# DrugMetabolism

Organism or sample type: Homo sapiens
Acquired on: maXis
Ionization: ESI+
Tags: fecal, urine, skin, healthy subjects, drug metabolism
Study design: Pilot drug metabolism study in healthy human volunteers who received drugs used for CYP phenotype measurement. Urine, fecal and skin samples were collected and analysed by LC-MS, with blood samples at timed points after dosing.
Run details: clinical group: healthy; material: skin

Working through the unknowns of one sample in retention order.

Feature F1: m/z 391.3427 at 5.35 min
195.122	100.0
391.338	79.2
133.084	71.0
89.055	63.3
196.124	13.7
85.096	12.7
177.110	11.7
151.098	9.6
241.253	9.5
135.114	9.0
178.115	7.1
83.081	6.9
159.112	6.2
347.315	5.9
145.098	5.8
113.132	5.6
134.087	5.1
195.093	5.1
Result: C22H47O5+; most likely C22H46O5 as [M+H]+. No structure assigned. This scan alone may not settle the call. Confidence 0.83.
Ranked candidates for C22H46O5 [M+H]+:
- 2-[2-[2-(2-tetradecoxyethoxy)ethoxy]ethoxy]ethanol, CCCCCCCCCCCCCCOCCOCCOCCOCCO (31%)
- 2-[2-[2-(2-tetradecan-6-yloxyethoxy)ethoxy]ethoxy]ethanol, CCCCCCCCC(CCCCC)OCCOCCOCCOCCO (7%)
- 2-[2-[2-(2-tetradecan-7-yloxyethoxy)ethoxy]ethoxy]ethanol, CCCCCCCC(CCCCCC)OCCOCCOCCOCCO (5%)
- 2-[2-[2-(2-tetradecan-4-yloxyethoxy)ethoxy]ethoxy]ethanol, CCCCCCCCCCC(CCC)OCCOCCOCCOCCO (3%)
- something else (54%)

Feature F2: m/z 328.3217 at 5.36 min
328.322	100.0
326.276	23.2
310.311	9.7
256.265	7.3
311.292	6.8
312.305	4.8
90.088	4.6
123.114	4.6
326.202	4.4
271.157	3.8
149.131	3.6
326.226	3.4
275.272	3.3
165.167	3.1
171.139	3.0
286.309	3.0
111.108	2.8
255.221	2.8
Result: Best ion formula, uncertain: C20H42NO2+.

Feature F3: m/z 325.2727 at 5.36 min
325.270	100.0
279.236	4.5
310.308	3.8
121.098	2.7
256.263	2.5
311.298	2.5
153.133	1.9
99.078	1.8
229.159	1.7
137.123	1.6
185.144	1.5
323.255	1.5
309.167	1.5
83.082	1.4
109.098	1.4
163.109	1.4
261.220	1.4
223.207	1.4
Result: The ion is C20H37O3+. This scan alone may not settle the call.

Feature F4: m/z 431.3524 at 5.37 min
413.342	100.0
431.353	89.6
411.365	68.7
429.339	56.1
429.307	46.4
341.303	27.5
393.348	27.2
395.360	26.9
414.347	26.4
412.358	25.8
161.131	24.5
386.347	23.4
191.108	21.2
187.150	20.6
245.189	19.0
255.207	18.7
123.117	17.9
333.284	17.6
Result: The ion is C28H47O3+.

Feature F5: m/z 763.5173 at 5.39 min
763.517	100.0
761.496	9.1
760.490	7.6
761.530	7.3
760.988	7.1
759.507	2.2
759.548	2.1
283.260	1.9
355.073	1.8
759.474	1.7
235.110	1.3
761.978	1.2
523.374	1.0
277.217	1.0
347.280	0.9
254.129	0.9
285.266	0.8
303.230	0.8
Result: The ion is C42H77NaO8P+. This ion alone may not settle the call.

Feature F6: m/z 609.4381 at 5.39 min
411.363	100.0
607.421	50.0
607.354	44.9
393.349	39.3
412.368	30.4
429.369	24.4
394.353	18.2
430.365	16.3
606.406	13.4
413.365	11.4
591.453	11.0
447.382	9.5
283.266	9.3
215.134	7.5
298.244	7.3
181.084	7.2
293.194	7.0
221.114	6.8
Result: Best ion formula, uncertain: C35H61O8+.

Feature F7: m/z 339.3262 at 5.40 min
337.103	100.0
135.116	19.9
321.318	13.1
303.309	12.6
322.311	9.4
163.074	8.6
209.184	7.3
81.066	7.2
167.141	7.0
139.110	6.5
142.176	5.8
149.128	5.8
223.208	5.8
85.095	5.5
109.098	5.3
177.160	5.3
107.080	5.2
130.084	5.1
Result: Best ion formula, uncertain: C22H43O2+. Some main peaks are unassigned, so the spectrum may be mixed.

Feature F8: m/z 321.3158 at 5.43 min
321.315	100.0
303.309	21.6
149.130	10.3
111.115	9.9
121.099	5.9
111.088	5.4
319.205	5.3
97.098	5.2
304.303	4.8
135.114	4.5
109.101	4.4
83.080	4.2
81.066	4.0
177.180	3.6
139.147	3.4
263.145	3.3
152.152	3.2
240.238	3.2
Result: Best ion formula, uncertain: C22H41O+.

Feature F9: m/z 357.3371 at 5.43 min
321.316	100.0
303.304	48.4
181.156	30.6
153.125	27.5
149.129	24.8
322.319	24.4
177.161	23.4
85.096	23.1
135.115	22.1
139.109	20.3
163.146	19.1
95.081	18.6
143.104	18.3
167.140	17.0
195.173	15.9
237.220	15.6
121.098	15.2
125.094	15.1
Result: C22H45O3+; most likely C22H44O3 as [M+H]+. No structure assigned. Some main peaks are unassigned, so the spectrum may be mixed.

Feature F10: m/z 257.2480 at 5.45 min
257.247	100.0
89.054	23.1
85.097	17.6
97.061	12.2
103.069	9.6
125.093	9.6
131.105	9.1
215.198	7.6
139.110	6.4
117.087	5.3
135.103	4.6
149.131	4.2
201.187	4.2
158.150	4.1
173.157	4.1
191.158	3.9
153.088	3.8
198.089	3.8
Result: Best ion formula, uncertain: C16H33O2+.

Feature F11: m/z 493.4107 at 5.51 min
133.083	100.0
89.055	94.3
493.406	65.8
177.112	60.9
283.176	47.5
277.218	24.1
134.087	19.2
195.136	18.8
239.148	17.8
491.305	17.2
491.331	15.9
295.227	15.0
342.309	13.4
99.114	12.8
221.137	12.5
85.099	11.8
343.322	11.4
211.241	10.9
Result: Best ion formula, uncertain: C27H57O7+.

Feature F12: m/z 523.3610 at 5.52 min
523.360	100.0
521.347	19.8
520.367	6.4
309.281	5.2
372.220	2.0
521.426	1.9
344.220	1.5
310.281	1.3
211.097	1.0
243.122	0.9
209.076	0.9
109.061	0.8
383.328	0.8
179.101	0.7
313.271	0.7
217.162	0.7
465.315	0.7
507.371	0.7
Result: Best ion formula, uncertain: C28H52NaO7+. This scan alone may not settle the call.

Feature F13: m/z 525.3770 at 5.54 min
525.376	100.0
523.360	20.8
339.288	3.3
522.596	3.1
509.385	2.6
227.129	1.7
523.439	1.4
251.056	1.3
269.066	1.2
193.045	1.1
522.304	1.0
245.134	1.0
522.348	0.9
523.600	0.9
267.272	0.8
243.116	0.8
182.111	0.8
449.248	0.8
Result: Best ion formula, uncertain: C28H54NaO7+. This scan alone may not settle the call.

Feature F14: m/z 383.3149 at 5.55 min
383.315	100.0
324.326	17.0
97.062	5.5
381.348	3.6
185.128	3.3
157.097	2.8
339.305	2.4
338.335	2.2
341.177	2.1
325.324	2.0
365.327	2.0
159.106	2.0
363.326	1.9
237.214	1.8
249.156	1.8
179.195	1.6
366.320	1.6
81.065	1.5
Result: The ion is C21H44NaO4+. This ion alone may not settle the call.

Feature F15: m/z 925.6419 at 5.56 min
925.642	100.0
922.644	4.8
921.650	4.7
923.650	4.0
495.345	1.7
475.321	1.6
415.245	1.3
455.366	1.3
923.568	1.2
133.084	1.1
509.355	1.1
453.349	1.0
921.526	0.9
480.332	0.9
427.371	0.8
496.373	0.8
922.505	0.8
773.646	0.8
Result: Best ion formula, uncertain: C46H94NaO16+. This ion alone may not settle the call.

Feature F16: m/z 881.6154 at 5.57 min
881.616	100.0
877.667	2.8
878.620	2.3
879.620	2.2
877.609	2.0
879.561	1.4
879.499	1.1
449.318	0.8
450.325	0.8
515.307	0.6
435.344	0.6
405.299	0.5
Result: Best ion formula, uncertain: C44H90NaO15+. This ion alone may not settle the call.

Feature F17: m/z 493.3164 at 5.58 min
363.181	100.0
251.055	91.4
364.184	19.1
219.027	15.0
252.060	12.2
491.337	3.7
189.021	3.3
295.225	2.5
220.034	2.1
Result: Tentatively Sinapic acid, CCCCC(CC)COC(=O)C(=Cc1cc(OC)c(O)c(OC)c1)C(=O)OCC(CC)CCCC (C28H44O7, [M+H]+). Confidence 0.54.
Ranked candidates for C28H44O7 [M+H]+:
- Sinapic acid, CCCCC(CC)COC(=O)C(=Cc1cc(OC)c(O)c(OC)c1)C(=O)OCC(CC)CCCC (54%)
- CCCCCCCCOC(=O)C(=Cc1cc(OC)c(O)c(OC)c1)C(=O)OCCCCCCCC (25%)
- something else (21%)

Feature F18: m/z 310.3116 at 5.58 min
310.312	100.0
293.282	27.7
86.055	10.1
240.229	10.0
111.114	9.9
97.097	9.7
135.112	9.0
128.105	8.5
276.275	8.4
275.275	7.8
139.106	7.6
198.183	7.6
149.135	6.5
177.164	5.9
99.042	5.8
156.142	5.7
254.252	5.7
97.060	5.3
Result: Tentatively the lipid FA 20:1 amide (C20H39NO, [M+H]+).

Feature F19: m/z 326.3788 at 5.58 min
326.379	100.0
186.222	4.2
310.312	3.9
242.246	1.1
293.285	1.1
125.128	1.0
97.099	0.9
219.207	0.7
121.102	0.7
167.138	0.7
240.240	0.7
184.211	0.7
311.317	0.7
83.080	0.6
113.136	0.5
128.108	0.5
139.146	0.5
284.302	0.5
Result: Tentatively Didecyl-dimethylammonium, CCCCCCCCCC[N+](C)(C)CCCCCCCCCC or a related isomer (C22H48N, [M]+).

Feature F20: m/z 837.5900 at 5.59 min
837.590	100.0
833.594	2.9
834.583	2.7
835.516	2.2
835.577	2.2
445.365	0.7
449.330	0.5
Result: Best ion formula, uncertain: C42H86NaO14+. This ion alone may not settle the call.

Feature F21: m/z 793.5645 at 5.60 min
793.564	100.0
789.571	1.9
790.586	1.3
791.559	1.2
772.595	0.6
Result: Best ion formula, uncertain: C40H82NaO13+. This ion alone may not settle the call.

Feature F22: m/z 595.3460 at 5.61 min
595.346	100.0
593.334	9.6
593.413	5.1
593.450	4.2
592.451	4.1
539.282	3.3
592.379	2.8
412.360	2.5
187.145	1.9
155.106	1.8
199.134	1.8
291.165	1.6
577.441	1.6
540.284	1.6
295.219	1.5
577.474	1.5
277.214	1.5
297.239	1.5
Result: Best ion formula, uncertain: C30H52NaO10+. This ion alone may not settle the call.

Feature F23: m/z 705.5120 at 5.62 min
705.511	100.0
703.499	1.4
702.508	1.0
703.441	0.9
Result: Best ion formula, uncertain: C36H74NaO11+. This ion alone may not settle the call.

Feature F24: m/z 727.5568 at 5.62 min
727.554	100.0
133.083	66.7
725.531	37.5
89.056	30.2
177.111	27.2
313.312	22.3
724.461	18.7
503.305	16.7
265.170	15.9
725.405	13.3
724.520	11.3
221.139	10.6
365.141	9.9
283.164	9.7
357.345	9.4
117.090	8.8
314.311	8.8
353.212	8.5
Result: Best ion formula, uncertain: C38H79O12+.

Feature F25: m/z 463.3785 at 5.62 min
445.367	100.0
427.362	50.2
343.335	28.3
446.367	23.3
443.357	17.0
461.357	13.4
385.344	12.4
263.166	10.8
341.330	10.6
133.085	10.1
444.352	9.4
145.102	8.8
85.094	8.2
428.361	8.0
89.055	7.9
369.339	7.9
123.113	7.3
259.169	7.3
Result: Best ion formula, uncertain: C29H51O4+. Confidence 0.89.
